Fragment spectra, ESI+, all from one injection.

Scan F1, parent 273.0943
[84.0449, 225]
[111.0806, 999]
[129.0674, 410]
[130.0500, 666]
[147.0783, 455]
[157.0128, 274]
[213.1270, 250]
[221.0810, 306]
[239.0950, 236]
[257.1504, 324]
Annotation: Small ions: 130.0500 C5H8NO3+, 111.0806 C7H11O+, 84.0449 C4H6NO+. No formula scored well. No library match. Elutes at 1.5 min.

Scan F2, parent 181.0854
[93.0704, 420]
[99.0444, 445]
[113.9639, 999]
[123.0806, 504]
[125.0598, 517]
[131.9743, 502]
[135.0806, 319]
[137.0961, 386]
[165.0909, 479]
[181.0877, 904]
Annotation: Losses from the precursor: CO2 to 137.0961, CH2O2 to 135.0806. Small ions: 99.0444 C5H7O2+, 93.0704 C7H9+. No formula scored well. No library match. Elutes at 1.4 min.

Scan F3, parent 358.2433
[83.0497, 856] (C5H7O+)
[89.0612, 399]
[101.0601, 256] (C5H9O2+)
[102.0918, 999]
[123.1170, 271] (C9H15+)
[127.0755, 629] (C7H11O2+)
[133.0860, 383]
[145.0877, 190]
[295.1757, 185] (C13H27O7+)
[313.1856, 941] (C13H29O8+)
Annotation: Ion formula probably C15H36NO8+. A better scan would help confirm this. Confidence 0.83. Elutes at 1.4 min.

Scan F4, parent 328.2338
[89.0602, 833] (C4H9O2+)
[103.0393, 120] (C4H7O3+)
[130.1606, 70]
[133.0860, 650]
[134.0909, 59]
[177.1123, 235] (C8H17O4+)
[239.1523, 58]
[255.1197, 111]
[283.1749, 999] (C12H27O7+)
[284.1778, 177]
Annotation: Tentatively CCOCCOCCOCCOCCOCCOCCO (C14H30O7, [M+NH4]+). Confidence 0.60. Elutes at 1.5 min.
Structure candidates for C14H30O7 [M+NH4]+, most likely first: CCOCCOCCOCCOCCOCCOCCO (0.60); something else (0.40)

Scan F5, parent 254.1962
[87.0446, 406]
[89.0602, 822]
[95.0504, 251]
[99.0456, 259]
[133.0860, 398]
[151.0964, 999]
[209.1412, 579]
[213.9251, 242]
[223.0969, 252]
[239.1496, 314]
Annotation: Likely formula C11H24O5 ([M+NH4]+, ion C11H28NO5+). Elutes at 1.4 min.

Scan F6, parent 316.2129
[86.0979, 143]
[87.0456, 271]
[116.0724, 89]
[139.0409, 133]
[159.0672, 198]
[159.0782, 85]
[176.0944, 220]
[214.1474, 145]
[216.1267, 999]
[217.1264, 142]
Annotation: No formula scored well. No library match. Elutes at 1.4 min.

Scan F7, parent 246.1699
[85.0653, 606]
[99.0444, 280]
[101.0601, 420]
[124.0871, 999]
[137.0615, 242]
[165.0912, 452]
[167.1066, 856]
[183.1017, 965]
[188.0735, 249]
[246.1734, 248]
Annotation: Ion formula probably C12H24NO4+. Elutes at 1.4 min.

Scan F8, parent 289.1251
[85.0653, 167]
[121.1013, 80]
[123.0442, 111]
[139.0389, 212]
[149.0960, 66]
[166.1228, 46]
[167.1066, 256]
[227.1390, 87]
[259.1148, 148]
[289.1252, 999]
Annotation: Losses from the precursor: CH2O to 259.1148. Small ions: 121.1013 C9H13+, 85.0653 C5H9O+. Candidate ion formulas, none certain: C11H22NaO7+ (score 0.14, explains 70%). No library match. Elutes at 1.4 min.

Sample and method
Source given for the study: environmental samples
Acquired on: Q Exactive
Extract: 50% ethanol swab
Setting: roommates apartment
Material: surface swab
Project: MS Human Habitat Group 4
